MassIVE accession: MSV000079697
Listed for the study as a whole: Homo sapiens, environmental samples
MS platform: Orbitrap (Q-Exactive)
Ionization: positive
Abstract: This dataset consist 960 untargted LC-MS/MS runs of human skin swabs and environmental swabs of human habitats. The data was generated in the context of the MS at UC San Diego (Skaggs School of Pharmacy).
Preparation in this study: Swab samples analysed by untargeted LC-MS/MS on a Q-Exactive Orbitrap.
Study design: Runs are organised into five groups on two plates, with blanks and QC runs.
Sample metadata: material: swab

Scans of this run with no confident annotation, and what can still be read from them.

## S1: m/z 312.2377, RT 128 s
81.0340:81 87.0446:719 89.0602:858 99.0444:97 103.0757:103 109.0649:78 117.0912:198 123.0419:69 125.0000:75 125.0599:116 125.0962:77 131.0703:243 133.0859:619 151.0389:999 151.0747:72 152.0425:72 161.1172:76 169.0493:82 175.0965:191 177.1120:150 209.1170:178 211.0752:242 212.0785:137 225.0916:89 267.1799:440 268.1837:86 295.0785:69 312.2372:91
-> C14H34NO6+; most likely C14H30O6 as [M+NH4]+. No structure assigned. Estimated probability 0.81.
Peaks:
81.0340: C5H5O+
87.0446: C4H7O2+
89.0602: C4H9O2+
99.0444: C5H7O2+
103.0757: C5H11O2+
109.0649: C7H9O+
117.0912: C6H13O2+
125.0599: C7H9O2+
125.0962: C8H13O+
131.0703: C6H11O3+
151.0747: C9H11O2+
161.1172: C8H17O3+
267.1799: C12H27O6+ (loss of C2H7N)
312.2372: precursor

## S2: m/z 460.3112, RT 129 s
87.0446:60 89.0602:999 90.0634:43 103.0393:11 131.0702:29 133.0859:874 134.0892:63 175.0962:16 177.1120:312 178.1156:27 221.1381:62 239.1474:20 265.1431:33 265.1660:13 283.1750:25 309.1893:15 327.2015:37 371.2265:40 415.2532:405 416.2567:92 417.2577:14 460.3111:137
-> Tentatively PEG-10EO, CCOCCOCCOCCOCCOCCOCCOCCOCCOCCO (C20H42O10, [M+NH4]+). Class: Organooxygen compounds. Estimated probability 0.55.
Possible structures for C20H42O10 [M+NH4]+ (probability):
PEG-10EO, CCOCCOCCOCCOCCOCCOCCOCCOCCOCCO 0.55
not listed 0.45
Peaks:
87.0446: C4H7O2+
89.0602: C4H9O2+
221.1381: C10H21O5+
415.2532: C18H39O10+ (loss of C2H7N)
460.3111: precursor

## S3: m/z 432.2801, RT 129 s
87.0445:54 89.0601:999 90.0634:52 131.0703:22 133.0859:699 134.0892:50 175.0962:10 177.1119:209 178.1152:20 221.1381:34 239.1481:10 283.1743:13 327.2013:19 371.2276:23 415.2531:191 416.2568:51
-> [M+NH4]+ of C18H38O10, probably Nonaethylene glycol, OCCOCCOCCOCCOCCOCCOCCOCCOCCO. Class: Organooxygen compounds. Estimated probability 0.88.
Possible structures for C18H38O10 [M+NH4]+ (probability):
Nonaethylene glycol, OCCOCCOCCOCCOCCOCCOCCOCCOCCO 0.88
not listed 0.12
Peaks:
87.0445: C4H7O2+
89.0601: C4H9O2+
415.2531: C18H39O10+ (loss of NH3)

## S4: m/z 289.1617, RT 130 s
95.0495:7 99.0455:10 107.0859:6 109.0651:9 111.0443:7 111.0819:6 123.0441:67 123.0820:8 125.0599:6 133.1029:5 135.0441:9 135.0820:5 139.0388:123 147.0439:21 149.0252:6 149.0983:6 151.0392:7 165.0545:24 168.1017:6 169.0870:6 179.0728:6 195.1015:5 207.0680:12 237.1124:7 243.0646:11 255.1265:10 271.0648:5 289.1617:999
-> Composition C12H26NaO6+; not identified further. Another ion of the same compound would help confirm this.

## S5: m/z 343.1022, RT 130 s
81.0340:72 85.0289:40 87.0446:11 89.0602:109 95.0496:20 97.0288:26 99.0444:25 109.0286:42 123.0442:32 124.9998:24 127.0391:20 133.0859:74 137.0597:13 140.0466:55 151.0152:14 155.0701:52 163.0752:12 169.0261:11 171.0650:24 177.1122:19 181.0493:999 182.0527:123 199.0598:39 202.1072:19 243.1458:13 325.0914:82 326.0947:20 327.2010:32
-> Tentatively COc1cc(C(=O)OCC2OC(O)C(O)C(O)C2O)cc(OC)c1O or a related isomer (C15H20O10, [M+H-H2O]+). Estimated probability 0.51.
Possible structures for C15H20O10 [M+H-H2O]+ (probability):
COc1cc(C(=O)OCC2OC(O)C(O)C(O)C2O)cc(OC)c1O 0.38
Benzoic acid + 1O, 2MeO, O-Hex, COc1cc(C(=O)OC2OC(CO)C(O)C(O)C2O)cc(OC)c1O 0.09
not listed 0.53
Peaks:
81.0340: C5H5O+
89.0602: C4H9O2+
109.0286: C6H5O2+
155.0701: C8H11O3+
181.0493: C9H9O4+
325.0914: C15H17O8+ (loss of H2O)

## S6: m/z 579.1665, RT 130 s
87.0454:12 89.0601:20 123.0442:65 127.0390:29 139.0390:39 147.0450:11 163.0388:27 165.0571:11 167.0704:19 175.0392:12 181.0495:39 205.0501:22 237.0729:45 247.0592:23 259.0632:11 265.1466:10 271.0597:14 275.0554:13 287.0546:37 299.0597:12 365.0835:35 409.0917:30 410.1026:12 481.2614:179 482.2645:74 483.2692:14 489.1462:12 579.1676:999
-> Tentative composition C25H32NaO14+. Estimated probability 0.68.
Possible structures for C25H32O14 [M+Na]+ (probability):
COc1cc(C(O)C(O)CO)ccc1OC1OC(COC(=O)c2cc(OC)c(O)c(OC)c2)C(O)C(O)C1O (in silico) 0.12
not listed 0.88
Peaks:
89.0601: C4H9O2+
123.0442: C7H7O2+
127.0390: C6H7O3+
139.0390: C7H7O3+
147.0450: C9H7O2+
163.0388: C9H7O3+
167.0704: C9H11O3+
175.0392: C10H7O3+
181.0495: C9H9O4+
205.0501: C11H9O4+
237.0729: C10H14NaO5+
247.0592: C13H11O5+
271.0597: C15H11O5+
275.0554: C14H11O6+
287.0546: C15H11O6+
365.0835: C15H18NaO9+
409.0917: C22H17O8+
579.1676: precursor

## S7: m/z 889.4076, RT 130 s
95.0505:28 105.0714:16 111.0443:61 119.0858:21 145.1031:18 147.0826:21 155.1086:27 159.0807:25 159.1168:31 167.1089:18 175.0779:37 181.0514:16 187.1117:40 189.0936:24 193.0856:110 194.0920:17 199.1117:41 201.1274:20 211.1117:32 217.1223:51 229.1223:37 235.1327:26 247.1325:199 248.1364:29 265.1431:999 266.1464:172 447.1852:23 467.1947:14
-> Tentative composition C42H65O20+. Another ion of the same compound would help confirm this. Estimated probability 0.57.
Peaks:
111.0443: C6H7O2+
193.0856: C11H13O3+
199.1117: C14H15O+
217.1223: C14H17O2+
247.1325: C15H19O3+
265.1431: C15H21O4+

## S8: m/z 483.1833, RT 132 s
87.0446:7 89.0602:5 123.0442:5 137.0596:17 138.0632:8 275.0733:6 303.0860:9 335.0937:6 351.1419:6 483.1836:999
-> C21H32NaO11+; most likely C21H32O11 as [M+Na]+. No structure assigned. This scan alone may not settle the call. Estimated probability 0.91.
Peaks:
87.0446: C4H7O2+
89.0602: C4H9O2+
123.0442: C7H7O2+
137.0596: C8H9O2+
275.0733: C9H16NaO8+
335.0937: C11H20NaO10+
351.1419: C16H24NaO7+
483.1836: precursor

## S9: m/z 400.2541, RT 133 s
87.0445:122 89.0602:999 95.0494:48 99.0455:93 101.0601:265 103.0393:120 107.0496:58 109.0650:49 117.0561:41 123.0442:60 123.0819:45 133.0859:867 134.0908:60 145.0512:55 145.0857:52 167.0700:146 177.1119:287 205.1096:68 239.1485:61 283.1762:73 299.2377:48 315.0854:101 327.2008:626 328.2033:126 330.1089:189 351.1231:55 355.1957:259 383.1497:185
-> C17H38NO9+; most likely C17H34O9 as [M+NH4]+. No structure assigned. Estimated probability 0.80.
Possible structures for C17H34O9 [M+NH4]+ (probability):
CCOC(=O)CCOCCOCCOCCOCCOCCOCCO 0.24
OCCOCCOCCOCCOCCOCCOCCOCC1CO1 0.11
not listed 0.65
Peaks:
87.0445: C4H7O2+
89.0602: C4H9O2+
95.0494: C6H7O+
101.0601: C5H9O2+
103.0393: C4H7O3+
107.0496: C7H7O+
109.0650: C7H9O+
123.0442: C7H7O2+
145.0857: C7H13O3+
167.0700: C9H11O3+
239.1485: C10H23O6+
283.1762: C12H27O7+
327.2008: C14H31O8+ (loss of C3H7NO)
355.1957: C15H31O9+ (loss of C2H7N)

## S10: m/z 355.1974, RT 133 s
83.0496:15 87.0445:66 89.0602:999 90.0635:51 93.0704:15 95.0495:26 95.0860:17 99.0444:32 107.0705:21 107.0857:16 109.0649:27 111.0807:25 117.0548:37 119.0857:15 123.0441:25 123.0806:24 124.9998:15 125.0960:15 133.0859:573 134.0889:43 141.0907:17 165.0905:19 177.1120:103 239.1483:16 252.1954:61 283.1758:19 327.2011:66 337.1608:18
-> C15H31O9+; most likely C15H30O9 as [M+H]+. No structure assigned. This scan alone may not settle the call. Estimated probability 0.71.
Peaks:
87.0445: C4H7O2+
89.0602: C4H9O2+
327.2011: C14H31O8+ (loss of CO)

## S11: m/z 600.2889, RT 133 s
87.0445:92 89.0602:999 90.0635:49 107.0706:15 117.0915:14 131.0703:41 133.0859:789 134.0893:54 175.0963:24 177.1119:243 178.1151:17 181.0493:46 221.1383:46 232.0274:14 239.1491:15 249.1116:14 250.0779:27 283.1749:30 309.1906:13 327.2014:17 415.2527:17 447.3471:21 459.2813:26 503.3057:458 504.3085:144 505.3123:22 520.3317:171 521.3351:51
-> Tentatively O=S(=O)(O)OCCOCCOCCOCCOCCOCCOCCOCCOCCOCCOCCO (C22H46O15S, [M+NH4]+). Estimated probability 0.66.
Possible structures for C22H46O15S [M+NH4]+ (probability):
O=S(=O)(O)OCCOCCOCCOCCOCCOCCOCCOCCOCCOCCOCCO 0.66
not listed 0.34
Peaks:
87.0445: C4H7O2+
89.0602: C4H9O2+
131.0703: C6H11O3+
181.0493: C9H9O4+
221.1383: C10H21O5+
503.3057: C22H47O12+ (loss of H3NO3S)

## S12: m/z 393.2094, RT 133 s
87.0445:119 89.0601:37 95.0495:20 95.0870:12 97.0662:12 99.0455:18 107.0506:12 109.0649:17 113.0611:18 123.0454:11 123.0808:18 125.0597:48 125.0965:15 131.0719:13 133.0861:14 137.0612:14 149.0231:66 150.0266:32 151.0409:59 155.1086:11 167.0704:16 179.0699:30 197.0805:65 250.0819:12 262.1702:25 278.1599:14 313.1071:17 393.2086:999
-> [M+Na]+ of C16H34O9, probably Octaethylene glycol, OCCOCCOCCOCCOCCOCCOCCOCCO. Another ion of the same compound would help confirm this. Estimated probability 0.71.
Peaks:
87.0445: C4H7O2+
89.0601: C4H9O2+
95.0495: C6H7O+
109.0649: C7H9O+
123.0808: C8H11O+
125.0597: C7H9O2+
125.0965: C8H13O+
149.0231: C8H5O3+
167.0704: C9H11O3+
179.0699: C10H11O3+
197.0805: C10H13O4+
393.2086: precursor

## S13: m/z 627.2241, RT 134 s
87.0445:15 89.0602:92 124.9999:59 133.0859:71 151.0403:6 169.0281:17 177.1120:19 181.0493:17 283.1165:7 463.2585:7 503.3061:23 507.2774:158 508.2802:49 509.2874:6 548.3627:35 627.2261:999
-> Fragments with one fitting formula: 89.0602 C4H9O2+, 87.0445 C4H7O2+.

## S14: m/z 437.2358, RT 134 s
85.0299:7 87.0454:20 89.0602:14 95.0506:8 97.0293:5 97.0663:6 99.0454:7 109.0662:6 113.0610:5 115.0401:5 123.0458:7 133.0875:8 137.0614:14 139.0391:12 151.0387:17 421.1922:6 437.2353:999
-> Composition C18H38NaO10+; not identified further. Another ion of the same compound would help confirm this.

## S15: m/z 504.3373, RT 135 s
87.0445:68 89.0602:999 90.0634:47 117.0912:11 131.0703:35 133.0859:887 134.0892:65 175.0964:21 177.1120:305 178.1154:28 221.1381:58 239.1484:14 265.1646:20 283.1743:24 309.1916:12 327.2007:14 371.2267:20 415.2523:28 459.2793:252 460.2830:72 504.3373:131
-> Tentatively CCOCCOCCOCCOCCOCCOCCOCCOCCOCCOCCO (C22H46O11, [M+NH4]+). Class: Organooxygen compounds. Estimated probability 0.64.
Possible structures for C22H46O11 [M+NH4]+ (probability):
CCOCCOCCOCCOCCOCCOCCOCCOCCOCCOCCO 0.64
OCCOCCOCCOCCOCCCCOCCOCCOCCOCCOCCO 0.03
not listed 0.33
Peaks:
87.0445: C4H7O2+
89.0602: C4H9O2+
221.1381: C10H21O5+
459.2793: C20H43O11+ (loss of C2H7N)
504.3373: precursor

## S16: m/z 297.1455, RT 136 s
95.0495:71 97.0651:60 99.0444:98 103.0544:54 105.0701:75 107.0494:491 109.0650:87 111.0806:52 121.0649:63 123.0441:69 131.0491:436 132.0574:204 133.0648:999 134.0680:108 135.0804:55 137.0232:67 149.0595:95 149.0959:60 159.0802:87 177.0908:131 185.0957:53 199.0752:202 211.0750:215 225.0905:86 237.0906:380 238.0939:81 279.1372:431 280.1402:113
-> Fragments with one fitting formula: 135.0804 C9H11O+, 123.0441 C7H7O2+, 121.0649 C8H9O+, 111.0806 C7H11O+, 109.0650 C7H9O+, 107.0494 C7H7O+, 105.0701 C8H9+, 103.0544 C8H7+, 99.0444 C5H7O2+, 97.0651 C6H9O+, 95.0495 C6H7O+. Ranked ion formulas (unconfirmed): C14H21N2O5+ (score 0.13, explains 78%).

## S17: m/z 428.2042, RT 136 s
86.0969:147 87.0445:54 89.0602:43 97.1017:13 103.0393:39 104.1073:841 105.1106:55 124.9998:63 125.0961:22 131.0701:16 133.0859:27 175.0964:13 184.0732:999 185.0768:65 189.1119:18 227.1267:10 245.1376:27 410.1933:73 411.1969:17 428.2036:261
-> Likely the lipid LPC 9:1;O2 (C17H34NO9P, [M+H]+). Estimated probability 0.77.
Peaks:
86.0969: C5H12N+
87.0445: C4H7O2+
89.0602: C4H9O2+
104.1073: C5H14NO+
124.9998: C2H6O4P+
184.0732: C5H15NO4P+
410.1933: C17H33NO8P+ (loss of H2O)
428.2036: precursor

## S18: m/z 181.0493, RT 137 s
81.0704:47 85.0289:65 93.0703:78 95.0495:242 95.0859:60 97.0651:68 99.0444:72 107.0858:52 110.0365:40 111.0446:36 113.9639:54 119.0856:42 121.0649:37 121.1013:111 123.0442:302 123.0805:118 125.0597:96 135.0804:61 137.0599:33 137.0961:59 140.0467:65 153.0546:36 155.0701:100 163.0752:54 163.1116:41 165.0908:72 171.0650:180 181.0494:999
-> [M+H-H2O]+ of C9H10O5; probably Syringic acid, COc1cc(C(=O)O)cc(OC)c1O or a near isomer. Estimated probability 0.80.
Possible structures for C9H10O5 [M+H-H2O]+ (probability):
Syringic acid, COc1cc(C(=O)O)cc(OC)c1O 0.37
3-Hydroxy-4,5-dimethoxybenzoic acid, COc1cc(C(=O)O)cc(O)c1OC 0.04
not listed 0.59
Peaks:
81.0704: C6H9+ (loss of C3O4)
85.0289: C4H5O2+ (loss of C5H4O2)
93.0703: C7H9+ (loss of C2O4)
95.0495: C6H7O+ (loss of C3H2O3)
97.0651: C6H9O+ (loss of C3O3)
99.0444: C5H7O2+ (loss of C4H2O2)
110.0365: C6H6O2+•
111.0446: C6H7O2+ (loss of C3H2O2)
123.0442: C7H7O2+ (loss of C2H2O2)
125.0597: C7H9O2+ (loss of C2O2)
137.0599: C8H9O2+ (loss of CO2)
140.0467: C7H8O3+•
153.0546: C8H9O3+ (loss of CO)
181.0494: precursor

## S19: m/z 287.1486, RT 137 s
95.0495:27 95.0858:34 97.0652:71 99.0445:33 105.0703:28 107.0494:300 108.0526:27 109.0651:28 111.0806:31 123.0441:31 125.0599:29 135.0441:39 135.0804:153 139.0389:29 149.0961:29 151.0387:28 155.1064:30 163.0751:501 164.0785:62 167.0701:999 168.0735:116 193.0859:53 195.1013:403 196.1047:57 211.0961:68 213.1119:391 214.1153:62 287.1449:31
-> C14H23O6+; most likely C14H22O6 as [M+H]+. No structure assigned. Estimated probability 0.87.
Possible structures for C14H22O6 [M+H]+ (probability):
COc1cc(CCCO)cc(OC)c1OC(CO)CO 0.14
not listed 0.86
Peaks:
97.0652: C6H9O+
107.0494: C7H7O+
135.0804: C9H11O+
167.0701: C9H11O3+
193.0859: C11H13O3+ (loss of C3H10O3)
195.1013: C11H15O3+ (loss of C3H8O3)
211.0961: C11H15O4+ (loss of C3H8O2)
213.1119: C11H17O4+ (loss of C3H6O2)
